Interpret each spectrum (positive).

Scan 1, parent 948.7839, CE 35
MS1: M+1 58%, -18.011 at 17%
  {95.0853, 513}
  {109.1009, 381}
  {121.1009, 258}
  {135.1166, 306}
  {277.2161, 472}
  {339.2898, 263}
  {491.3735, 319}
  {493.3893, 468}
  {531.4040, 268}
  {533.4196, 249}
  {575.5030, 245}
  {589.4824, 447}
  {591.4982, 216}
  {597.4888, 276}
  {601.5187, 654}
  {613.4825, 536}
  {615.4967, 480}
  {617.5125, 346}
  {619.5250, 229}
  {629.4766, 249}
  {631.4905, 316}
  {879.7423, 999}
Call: Fragment formulas: 615.4967 C39H67O5+, 601.5187 C39H69O4+, 95.0853 C7H11+. Best ion formula, uncertain: C57H106NO9+. (p = 0.69). Observed at 515 s.

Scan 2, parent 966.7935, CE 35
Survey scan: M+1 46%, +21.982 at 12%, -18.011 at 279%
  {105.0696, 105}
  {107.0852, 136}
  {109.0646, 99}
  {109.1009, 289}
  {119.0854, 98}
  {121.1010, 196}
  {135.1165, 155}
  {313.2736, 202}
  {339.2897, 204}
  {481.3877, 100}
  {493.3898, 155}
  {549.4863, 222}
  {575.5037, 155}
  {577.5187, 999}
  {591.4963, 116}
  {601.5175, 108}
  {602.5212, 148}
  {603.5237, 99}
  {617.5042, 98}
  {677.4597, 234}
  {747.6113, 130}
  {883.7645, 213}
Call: Fragments with one fitting formula: 135.1165 C10H15+, 121.1010 C9H13+, 109.1009 C8H13+. No formula scored well. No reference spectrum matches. Observed at 516 s.

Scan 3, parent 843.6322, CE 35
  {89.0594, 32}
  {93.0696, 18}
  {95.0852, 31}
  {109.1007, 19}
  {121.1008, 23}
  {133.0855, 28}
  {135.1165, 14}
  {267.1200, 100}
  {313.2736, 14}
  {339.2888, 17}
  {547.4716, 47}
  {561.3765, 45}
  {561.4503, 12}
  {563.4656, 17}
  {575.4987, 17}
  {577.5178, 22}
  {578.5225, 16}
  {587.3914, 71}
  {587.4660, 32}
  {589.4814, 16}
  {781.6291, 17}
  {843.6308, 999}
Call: Fragments: 587.3914 C33H56NaO7+, 267.1200 C12H20NaO5+. Best ion formula, uncertain: C49H88NaO9+. The spectrum may be mixed. Observed at 516 s.

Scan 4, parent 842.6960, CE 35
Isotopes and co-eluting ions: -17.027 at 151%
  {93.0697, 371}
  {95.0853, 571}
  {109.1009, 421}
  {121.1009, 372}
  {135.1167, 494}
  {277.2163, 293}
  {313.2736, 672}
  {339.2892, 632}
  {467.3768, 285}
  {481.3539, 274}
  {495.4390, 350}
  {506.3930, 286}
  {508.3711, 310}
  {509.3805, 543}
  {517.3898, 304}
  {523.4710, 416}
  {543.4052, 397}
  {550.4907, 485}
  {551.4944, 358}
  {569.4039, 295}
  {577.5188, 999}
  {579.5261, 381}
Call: Fragments with one fitting formula: 135.1167 C10H15+, 109.1009 C8H13+, 95.0853 C7H11+. No formula scored well. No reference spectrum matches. Observed at 516 s.

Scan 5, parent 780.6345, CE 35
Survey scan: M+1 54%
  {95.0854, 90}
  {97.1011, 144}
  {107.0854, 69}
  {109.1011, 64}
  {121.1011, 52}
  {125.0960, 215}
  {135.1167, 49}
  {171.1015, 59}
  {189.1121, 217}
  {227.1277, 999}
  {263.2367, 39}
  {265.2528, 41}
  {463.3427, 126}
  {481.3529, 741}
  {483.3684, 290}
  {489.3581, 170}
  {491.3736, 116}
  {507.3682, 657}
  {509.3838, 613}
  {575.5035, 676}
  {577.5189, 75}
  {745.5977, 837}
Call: Neutral losses: H2O + NH3 to 745.5977. Peaks explained: 745.5977 C46H81O7+, 481.3529 C28H49O6+, 227.1277 C12H19O4+. Best ion formula, uncertain: C46H86NO8+. Observed at 517 s.

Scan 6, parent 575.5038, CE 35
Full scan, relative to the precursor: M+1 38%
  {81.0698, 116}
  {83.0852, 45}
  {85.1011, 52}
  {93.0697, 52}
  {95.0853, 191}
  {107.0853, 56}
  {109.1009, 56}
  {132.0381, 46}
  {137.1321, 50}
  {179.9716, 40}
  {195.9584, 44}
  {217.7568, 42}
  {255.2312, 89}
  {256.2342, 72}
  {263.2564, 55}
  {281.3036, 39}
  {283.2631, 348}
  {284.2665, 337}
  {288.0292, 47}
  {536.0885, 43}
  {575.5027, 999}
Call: Fragments: 283.2631 C18H35O2+, 255.2312 C16H31O2+, 95.0853 C7H11+, 81.0698 C6H9+. Ion C37H67O4+, likely [M+H-H2O]+ of C37H68O5; structure open. (p = 0.76). Observed at 517 s.

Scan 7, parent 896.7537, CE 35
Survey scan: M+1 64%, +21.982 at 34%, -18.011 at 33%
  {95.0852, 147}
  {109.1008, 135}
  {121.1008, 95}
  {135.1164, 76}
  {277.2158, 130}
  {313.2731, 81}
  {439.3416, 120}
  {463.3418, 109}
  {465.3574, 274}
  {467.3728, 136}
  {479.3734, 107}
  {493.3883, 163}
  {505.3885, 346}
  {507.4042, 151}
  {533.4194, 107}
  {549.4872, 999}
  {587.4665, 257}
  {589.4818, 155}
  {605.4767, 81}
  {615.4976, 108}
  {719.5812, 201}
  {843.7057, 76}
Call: Fragments with one fitting formula: 121.1008 C9H13+, 109.1008 C8H13+, 95.0852 C7H11+. No formula scored well. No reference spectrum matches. Observed at 517 s.

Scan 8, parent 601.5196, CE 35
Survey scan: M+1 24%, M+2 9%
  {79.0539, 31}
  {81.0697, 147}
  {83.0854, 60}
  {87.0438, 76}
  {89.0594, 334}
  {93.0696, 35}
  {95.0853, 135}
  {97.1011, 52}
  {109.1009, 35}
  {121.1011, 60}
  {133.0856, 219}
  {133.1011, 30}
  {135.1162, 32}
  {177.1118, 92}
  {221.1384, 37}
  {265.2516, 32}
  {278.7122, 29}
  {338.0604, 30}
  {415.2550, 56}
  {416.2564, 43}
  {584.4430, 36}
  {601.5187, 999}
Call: Fragment formulas: 95.0853 C7H11+, 87.0438 C4H7O2+, 81.0697 C6H9+. Best ion formula, uncertain: C39H69O4+. Observed at 517 s.

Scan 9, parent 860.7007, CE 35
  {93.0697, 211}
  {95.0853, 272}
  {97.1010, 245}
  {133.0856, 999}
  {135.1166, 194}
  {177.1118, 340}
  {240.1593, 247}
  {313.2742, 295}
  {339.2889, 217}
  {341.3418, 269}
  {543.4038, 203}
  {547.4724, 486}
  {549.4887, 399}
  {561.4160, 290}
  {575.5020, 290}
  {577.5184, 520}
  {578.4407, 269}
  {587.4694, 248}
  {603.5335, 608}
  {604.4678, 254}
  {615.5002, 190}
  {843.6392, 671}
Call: Fragments with one fitting formula: 133.0856 C6H13O3+, 97.1010 C7H13+, 95.0853 C7H11+. Possible markers: 133.0856 (polyethylene glycol unit). No formula scored well. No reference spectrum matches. The spectrum may be mixed. Observed at 518 s.

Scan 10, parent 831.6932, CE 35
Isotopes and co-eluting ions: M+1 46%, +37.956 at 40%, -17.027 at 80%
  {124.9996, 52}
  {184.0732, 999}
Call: Fragment formulas: 184.0732 C5H15NO4P+, 124.9996 C2H6O4P+. Ion C47H96N2O7P+, likely [M+H]+ of C47H95N2O7P; structure open. (p = 0.83). Observed at 518 s.

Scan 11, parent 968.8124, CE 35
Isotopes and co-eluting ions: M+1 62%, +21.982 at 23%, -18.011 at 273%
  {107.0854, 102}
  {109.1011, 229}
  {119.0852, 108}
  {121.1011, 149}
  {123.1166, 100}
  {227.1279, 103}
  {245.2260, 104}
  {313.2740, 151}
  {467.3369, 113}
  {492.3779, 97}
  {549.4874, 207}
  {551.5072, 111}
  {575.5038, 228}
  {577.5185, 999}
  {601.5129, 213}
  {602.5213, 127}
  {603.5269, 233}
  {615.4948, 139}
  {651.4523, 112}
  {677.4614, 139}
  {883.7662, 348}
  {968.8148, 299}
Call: Fragments with one fitting formula: 121.1011 C9H13+, 119.0852 C9H11+, 109.1011 C8H13+. No formula scored well. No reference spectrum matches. Observed at 519 s.

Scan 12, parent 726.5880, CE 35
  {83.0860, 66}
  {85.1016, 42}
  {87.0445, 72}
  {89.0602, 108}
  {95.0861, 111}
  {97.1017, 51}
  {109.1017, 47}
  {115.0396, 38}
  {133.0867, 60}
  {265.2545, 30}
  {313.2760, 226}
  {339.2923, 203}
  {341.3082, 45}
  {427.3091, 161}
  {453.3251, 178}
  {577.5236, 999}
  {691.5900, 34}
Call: Peaks explained: 95.0861 C7H11+, 87.0445 C4H7O2+, 83.0860 C6H11+. Ion formula C42H80NO8+; adduct and structure open. The spectrum may be mixed. Observed at 519 s.

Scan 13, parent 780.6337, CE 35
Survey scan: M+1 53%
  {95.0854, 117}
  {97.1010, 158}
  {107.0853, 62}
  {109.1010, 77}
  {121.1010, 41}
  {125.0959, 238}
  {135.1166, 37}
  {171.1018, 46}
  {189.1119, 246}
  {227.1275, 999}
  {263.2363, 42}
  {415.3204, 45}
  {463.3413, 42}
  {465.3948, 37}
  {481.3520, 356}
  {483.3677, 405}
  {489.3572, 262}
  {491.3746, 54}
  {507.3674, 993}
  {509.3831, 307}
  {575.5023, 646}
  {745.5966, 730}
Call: Neutral losses: H2O + NH3 to 745.5966. Main product ions: 745.5966 C46H81O7+, 507.3674 C30H51O6+, 227.1275 C12H19O4+. Best ion formula, uncertain: C46H86NO8+. Observed at 519 s.

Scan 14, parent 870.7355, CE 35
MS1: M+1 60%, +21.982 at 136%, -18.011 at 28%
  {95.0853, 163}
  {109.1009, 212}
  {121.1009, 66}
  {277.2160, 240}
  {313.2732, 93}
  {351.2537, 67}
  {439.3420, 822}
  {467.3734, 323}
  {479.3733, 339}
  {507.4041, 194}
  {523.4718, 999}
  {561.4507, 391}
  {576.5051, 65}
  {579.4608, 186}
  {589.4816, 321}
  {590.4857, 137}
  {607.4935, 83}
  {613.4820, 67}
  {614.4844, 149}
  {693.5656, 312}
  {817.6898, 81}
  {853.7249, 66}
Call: Fragments with one fitting formula: 121.1009 C9H13+, 109.1009 C8H13+, 95.0853 C7H11+. No formula scored well. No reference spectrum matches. Observed at 520 s.

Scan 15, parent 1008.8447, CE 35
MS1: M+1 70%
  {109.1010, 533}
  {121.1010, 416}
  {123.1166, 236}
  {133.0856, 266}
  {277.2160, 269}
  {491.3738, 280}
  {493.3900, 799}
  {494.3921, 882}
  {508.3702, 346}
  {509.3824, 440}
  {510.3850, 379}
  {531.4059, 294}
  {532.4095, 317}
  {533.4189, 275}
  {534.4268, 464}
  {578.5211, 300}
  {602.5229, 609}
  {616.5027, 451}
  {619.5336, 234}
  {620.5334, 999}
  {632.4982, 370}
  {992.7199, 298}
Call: Fragments with one fitting formula: 133.0856 C6H13O3+, 121.1010 C9H13+, 109.1010 C8H13+. Possible markers: 133.0856 (polyethylene glycol unit). No formula scored well. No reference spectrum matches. Observed at 520 s.

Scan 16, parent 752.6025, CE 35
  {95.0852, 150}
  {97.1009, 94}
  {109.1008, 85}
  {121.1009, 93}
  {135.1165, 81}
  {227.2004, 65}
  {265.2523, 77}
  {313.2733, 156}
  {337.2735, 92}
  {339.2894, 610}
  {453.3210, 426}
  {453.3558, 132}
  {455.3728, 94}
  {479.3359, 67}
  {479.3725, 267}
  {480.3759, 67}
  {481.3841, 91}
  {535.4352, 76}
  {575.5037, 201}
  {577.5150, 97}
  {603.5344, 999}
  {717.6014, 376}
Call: Peaks explained: 603.5344 C39H71O4+, 453.3210 C26H45O6+, 339.2894 C21H39O3+. Best ion formula, uncertain: C44H82NO8+. The spectrum may be mixed. Observed at 521 s.

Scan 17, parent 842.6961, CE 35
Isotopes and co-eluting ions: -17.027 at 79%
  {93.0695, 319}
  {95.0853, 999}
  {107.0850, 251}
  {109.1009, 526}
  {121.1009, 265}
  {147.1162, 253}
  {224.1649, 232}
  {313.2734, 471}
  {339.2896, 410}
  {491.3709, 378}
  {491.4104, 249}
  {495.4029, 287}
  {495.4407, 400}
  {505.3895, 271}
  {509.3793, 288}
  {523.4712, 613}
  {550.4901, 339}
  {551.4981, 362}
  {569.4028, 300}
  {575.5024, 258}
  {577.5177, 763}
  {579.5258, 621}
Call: Fragments with one fitting formula: 109.1009 C8H13+, 95.0853 C7H11+, 93.0695 C7H9+. No formula scored well. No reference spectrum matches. Observed at 521 s.

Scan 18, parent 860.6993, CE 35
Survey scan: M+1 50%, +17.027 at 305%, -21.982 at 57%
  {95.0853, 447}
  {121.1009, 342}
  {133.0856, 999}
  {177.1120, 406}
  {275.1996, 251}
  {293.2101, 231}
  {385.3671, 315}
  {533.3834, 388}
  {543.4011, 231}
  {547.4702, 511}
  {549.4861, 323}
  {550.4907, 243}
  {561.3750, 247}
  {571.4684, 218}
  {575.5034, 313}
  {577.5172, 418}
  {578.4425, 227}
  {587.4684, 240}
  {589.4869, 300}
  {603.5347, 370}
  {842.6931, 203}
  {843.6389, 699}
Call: Fragments with one fitting formula: 133.0856 C6H13O3+, 121.1009 C9H13+, 95.0853 C7H11+. Possible markers: 133.0856 (polyethylene glycol unit). No formula scored well. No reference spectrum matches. Observed at 521 s.

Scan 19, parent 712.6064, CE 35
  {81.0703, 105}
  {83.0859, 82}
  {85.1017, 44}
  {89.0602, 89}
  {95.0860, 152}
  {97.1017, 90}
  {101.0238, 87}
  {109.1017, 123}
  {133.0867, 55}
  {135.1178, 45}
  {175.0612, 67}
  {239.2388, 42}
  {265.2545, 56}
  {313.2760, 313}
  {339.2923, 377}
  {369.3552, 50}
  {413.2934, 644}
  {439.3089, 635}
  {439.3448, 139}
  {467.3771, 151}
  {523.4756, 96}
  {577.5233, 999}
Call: Main product ions: 109.1017 C8H13+, 95.0860 C7H11+, 81.0703 C6H9+. Best ion formula, uncertain: C42H82NO7+. The spectrum may be mixed. Observed at 521 s.

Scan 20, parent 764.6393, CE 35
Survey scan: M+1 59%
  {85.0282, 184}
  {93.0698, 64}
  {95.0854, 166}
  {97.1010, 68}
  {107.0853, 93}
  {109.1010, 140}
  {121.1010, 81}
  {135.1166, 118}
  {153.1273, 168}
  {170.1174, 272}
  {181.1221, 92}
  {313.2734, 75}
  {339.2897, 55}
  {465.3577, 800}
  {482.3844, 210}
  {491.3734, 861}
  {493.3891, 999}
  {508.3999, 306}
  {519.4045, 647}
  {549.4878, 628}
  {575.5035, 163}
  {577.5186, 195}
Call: Assigned ions: 549.4878 C35H65O4+, 519.4045 C32H55O5+, 508.3999 C30H54NO5+, 493.3891 C30H53O5+, 491.3734 C30H51O5+, 465.3577 C28H49O5+. Best ion formula, uncertain: C46H86NO7+. (p = 0.72). Observed at 522 s.

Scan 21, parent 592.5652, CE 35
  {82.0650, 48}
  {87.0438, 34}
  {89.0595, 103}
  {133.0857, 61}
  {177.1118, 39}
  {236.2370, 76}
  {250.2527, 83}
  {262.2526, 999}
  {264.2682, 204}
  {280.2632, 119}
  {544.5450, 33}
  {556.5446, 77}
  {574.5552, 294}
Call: Fragment formulas: 574.5552 C38H72NO2+, 264.2682 C18H34N+, 262.2526 C18H32N+. Tentatively the lipid Cer 38:2;O2 (C38H73NO3, [M+H]+). (p = 0.56) The spectrum may be mixed. Observed at 522 s.

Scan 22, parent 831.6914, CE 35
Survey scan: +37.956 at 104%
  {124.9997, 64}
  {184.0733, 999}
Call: Ion C47H96N2O7P+, likely [M+H]+ of C47H95N2O7P; structure open. This scan alone may not settle the call. (p = 0.72). Observed at 522 s.

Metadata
Species: Homo sapiens
Instrument: Obitrap ID-X Tribrid
Time: 2-10 days (fresh, pre-placement)
Material: tibial bone
Decomposition stage: Fresh
Clinical group: deceased body donor
Method: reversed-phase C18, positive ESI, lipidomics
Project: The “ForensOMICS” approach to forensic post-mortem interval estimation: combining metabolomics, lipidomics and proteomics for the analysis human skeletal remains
